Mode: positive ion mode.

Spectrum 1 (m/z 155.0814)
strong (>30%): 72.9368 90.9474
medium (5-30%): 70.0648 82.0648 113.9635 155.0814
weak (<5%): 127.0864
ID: Tentative composition C7H11N2O2+. Some main peaks are unassigned, so the spectrum may be mixed. Eluted at 3.5 min.

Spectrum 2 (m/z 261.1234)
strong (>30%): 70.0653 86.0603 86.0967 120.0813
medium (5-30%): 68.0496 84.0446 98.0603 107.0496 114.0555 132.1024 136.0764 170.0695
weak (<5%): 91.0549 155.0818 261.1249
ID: [M+H]+ of C14H16N2O3; probably cyclo(tyrosyl-prolyl), O=C1NC(Cc2ccc(O)cc2)C(=O)N2CCCC12 or a near isomer. Class: Carboxylic acids and derivatives. Confidence 0.73. Eluted at 3.5 min.
Chance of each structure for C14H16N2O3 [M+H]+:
  28% cyclo(Phe-4-Hyp), O=C1C(Cc2ccccc2)N=C(O)C2CC(O)CN12
  25% cyclo(tyrosyl-prolyl), O=C1NC(Cc2ccc(O)cc2)C(=O)N2CCCC12
  12% cyclo(-L-Phe-D-6-Hyp), O=C1C(Cc2ccccc2)N=C(O)C2(O)CCCN12
  35% none of these
Assigned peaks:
  m/z 68.0496 C4H6N+
  m/z 70.0653 C4H8N+
  m/z 84.0446 C4H6NO+
  m/z 86.0603 C4H8NO+
  m/z 86.0967 C5H12N+
  m/z 98.0603 C5H8NO+
  m/z 107.0496 C7H7O+
  m/z 114.0555 C5H8NO2+
  m/z 120.0813 C8H10N+
  m/z 136.0764 C8H10NO+
  m/z 155.0818 C7H11N2O2+
  m/z 261.1249 C14H17N2O3+ (precursor)

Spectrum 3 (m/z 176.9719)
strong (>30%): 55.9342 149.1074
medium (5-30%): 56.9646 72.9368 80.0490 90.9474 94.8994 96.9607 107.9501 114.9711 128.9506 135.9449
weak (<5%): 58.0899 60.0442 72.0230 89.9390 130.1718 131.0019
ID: Likely inorganic or metal-containing ion. Confidence 0.80. Eluted at 3.6 min.

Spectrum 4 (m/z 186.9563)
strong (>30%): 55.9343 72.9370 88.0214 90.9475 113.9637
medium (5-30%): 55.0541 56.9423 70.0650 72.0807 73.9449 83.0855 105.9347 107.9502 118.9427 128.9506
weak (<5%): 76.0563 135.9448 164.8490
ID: Likely inorganic or metal-containing ion. Confidence 0.80. Eluted at 3.6 min.

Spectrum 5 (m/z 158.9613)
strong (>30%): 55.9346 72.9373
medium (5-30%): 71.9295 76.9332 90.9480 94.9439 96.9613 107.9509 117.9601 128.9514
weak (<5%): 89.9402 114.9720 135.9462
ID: Likely inorganic or metal-containing ion. Confidence 0.80. Eluted at 3.6 min.

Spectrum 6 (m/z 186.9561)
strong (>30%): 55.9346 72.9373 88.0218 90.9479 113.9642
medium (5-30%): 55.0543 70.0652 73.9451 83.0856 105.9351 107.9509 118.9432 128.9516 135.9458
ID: Likely inorganic or metal-containing ion. Confidence 0.80. Eluted at 3.7 min.

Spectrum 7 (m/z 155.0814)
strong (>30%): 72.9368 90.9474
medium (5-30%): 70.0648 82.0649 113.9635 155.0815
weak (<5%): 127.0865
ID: Tentative composition C7H11N2O2+. Some main peaks are unassigned, so the spectrum may be mixed. Eluted at 3.7 min.

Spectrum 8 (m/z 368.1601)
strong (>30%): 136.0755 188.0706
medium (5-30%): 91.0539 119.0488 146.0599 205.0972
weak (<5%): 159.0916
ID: [M+H]+ of C20H21N3O4; probably YW dipeptide, NC(Cc1ccc(O)cc1)C(=O)NC(Cc1c[nH]c2ccccc12)C(=O)O or a near isomer. Class: Carboxylic acids and derivatives. Confidence 0.75. Eluted at 3.7 min.
Chance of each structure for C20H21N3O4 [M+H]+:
  75% YW dipeptide, NC(Cc1ccc(O)cc1)C(=O)NC(Cc1c[nH]c2ccccc12)C(=O)O
  25% none of these
Assigned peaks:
  m/z 91.0539 C7H7+
  m/z 119.0488 C8H7O+
  m/z 136.0755 C8H10NO+
  m/z 146.0599 C9H8NO+
  m/z 159.0916 C10H11N2+
  m/z 188.0706 C11H10NO2+
  m/z 205.0972 C11H13N2O2+

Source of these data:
Organism or sample type: Amycolatopsis japonicum
Instrument: Orbitrap ID-X
Preparation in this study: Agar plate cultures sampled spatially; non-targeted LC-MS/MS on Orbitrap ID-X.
Run details: setting: agar plate
Study: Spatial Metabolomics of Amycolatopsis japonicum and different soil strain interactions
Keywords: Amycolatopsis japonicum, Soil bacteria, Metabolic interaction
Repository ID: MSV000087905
